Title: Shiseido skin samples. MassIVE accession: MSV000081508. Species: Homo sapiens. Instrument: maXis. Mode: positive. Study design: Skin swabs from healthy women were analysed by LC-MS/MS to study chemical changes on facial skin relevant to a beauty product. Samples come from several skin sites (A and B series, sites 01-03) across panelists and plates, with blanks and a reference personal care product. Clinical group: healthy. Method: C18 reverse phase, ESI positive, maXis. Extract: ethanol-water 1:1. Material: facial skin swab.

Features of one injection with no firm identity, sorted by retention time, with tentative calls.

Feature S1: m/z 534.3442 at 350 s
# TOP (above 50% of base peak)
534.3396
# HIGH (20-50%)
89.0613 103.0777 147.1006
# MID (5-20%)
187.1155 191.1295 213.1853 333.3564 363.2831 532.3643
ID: By mass alone: 89.0613 C4H9O2+. Commonly read as 89.0613 (polyethylene glycol unit), though other structures fit. Formula: undetermined. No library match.

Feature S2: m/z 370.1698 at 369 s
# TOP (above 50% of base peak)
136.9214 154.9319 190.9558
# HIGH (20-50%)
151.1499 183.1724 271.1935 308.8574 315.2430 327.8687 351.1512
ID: By mass alone: 151.1499 C11H19+. Formula: undetermined. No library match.

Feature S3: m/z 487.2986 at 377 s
# TOP (above 50% of base peak)
407.3383 [C22H47O6+ (SO3 lost)]
# MID (5-20%)
89.0611 [C4H9O2+] 134.0926 177.1180 203.1958 301.2757 [C18H37O3+] 368.3854 397.3743 408.3354 438.3795
ID: Best ion formula, uncertain: C22H47O9S+. This scan alone may not settle the call.
Chance of each structure for C22H46O9S [M+H]+: 46% C12-alkyl-5-ethoxy-sulfate, CCCCCCCCCCCCOCCOCCOCCOCCOCCOS(=O)(=O)O; 54% other

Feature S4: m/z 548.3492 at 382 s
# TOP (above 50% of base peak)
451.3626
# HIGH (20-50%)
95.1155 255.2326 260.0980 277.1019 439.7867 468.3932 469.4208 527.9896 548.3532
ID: Best ion formula, uncertain: C24H54NO10S+. Another ion of the same compound would help confirm this.

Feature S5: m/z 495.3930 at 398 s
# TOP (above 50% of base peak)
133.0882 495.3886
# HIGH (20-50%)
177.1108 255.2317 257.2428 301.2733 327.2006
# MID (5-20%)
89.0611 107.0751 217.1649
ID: Best ion formula, uncertain: C26H55O8+.

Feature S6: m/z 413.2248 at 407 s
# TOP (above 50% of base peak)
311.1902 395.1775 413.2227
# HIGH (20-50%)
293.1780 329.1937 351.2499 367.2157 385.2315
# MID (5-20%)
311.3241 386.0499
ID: Mass differences fit CO to 385.2315. Formula: undetermined. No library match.

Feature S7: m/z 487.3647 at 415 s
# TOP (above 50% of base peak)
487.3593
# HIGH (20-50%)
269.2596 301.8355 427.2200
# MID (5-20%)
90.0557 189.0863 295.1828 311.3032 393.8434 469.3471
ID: Best ion formula, uncertain: C25H52NaO7+. Another ion of the same compound would help confirm this. Some main peaks are unassigned, so the spectrum may be mixed.

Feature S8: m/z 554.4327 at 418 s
# TOP (above 50% of base peak)
255.2324 [C16H31O2+]
# HIGH (20-50%)
537.3997 [C28H57O9+ (NH3 lost)] 554.4291 [C28H60NO9+ precursor]
# MID (5-20%)
89.0587 [C4H9O2+] 133.0871 [C6H13O3+] 256.2347 312.2987 538.4079
# LOW (below 5%)
257.2415 303.1808 [C15H27O6+]
ID: Tentatively CCCCCCCCCCCCCC(=O)OCCOCCOCCOCCOCCOCCOCCO or a related isomer (C28H56O9, [M+NH4]+). This scan alone may not settle the call.
Chance of each structure for C28H56O9 [M+NH4]+: 61% CCCCCCCCCCCCCC(=O)OCCOCCOCCOCCOCCOCCOCCO; 39% other

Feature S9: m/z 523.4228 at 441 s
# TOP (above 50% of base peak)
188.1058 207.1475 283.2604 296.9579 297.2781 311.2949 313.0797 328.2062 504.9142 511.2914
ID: Best ion formula, uncertain: C28H59O8+. Another ion of the same compound would help confirm this. Some main peaks are unassigned, so the spectrum may be mixed.

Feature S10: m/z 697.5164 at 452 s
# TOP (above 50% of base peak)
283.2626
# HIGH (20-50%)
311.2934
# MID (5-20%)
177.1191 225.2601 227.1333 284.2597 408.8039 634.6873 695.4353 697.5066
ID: Ranked ion formulas (unconfirmed): C42H69N2O6+ 0.18. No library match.

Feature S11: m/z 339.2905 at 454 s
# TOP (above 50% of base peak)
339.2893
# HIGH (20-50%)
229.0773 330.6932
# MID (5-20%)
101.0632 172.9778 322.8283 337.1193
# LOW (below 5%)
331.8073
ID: Best ion formula, uncertain: C19H40NaO3+. Another ion of the same compound would help confirm this.

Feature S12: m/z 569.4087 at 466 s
# TOP (above 50% of base peak)
569.4027 [C30H58NaO8+ precursor]
# MID (5-20%)
199.0977 [C10H15O4+] 253.0695 372.1663 478.3250 550.4725
# LOW (below 5%)
285.2814 [C18H37O2+] 293.2885 423.3230 435.3658 [C24H51O6+]
ID: Tentatively CCCCCCCCC=CCCCCCCCC(=O)OCCOCCOCCOCCOCCOCCO or a related isomer (C30H58O8, [M+Na]+). Another ion of the same compound would help confirm this.

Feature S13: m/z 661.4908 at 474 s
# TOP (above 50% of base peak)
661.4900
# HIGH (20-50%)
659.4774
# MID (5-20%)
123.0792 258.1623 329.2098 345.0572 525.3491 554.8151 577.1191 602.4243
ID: Best ion formula, uncertain: C34H70NaO10+. Another ion of the same compound would help confirm this.

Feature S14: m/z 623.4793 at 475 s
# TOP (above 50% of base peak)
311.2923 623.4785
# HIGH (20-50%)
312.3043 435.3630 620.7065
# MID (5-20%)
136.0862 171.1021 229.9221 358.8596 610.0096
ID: Best ion formula, uncertain: C33H67O10+. This scan alone may not settle the call.

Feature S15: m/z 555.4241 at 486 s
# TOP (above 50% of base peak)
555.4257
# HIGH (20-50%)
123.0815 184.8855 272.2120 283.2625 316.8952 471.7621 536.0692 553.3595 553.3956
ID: Best ion formula, uncertain: C30H60NaO7+. Another ion of the same compound would help confirm this. Some main peaks are unassigned, so the spectrum may be mixed.
